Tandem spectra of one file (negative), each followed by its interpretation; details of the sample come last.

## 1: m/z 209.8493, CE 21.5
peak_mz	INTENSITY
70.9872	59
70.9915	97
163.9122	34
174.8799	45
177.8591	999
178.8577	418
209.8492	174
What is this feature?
Likely inorganic or metal-containing ion. A better scan would help confirm this. (p = 0.78). RT = 1566 s

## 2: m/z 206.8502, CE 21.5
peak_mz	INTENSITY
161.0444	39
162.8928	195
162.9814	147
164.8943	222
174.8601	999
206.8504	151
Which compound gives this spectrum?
Likely inorganic or metal-containing ion. (p = 0.80) The spectrum may be mixed. RT = 1566 s

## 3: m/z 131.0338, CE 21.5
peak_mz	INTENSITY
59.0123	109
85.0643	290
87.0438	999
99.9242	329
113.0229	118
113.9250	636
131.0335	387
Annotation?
Neutral losses: CO2 to 87.0438. No confident formula. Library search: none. The spectrum may be mixed. RT = 1567 s

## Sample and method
Organism or sample type: Solanum lycopersicum
MS platform: Thermo Q Exactive Plus Orbitrap
Study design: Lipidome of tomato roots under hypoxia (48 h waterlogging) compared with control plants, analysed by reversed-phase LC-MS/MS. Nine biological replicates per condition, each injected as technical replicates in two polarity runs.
Treatment: hypoxia (48 h waterlogging)
Extract: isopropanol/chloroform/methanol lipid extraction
Strain: Moneymaker
Method: C30 reversed phase, negative mode
Material: roots
Study: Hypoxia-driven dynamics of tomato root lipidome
